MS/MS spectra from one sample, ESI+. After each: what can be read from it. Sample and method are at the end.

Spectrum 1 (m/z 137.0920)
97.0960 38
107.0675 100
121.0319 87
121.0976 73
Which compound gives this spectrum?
Ion formula probably C4H13N2O3+. RT 2.3 min.

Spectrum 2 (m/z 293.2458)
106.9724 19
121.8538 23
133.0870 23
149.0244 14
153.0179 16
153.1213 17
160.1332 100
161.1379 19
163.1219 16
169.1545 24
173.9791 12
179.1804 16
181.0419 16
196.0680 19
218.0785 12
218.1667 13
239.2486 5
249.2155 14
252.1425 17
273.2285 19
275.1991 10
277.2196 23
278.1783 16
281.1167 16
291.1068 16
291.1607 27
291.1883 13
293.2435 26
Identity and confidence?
[M+H]+ of C14H32N2O4; best candidate, uncertain: Edetol, CC(O)CN(CCN(CC(C)O)CC(C)O)CC(C)O. RT 6.7 min.

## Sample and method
Source: Homo sapiens
Acquired on: maXis
Preparation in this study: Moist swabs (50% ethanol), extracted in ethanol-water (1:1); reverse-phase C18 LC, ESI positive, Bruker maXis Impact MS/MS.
Extract: ethanol-water (1:1)
Clinical group: healthy
Material: skin swab
Method: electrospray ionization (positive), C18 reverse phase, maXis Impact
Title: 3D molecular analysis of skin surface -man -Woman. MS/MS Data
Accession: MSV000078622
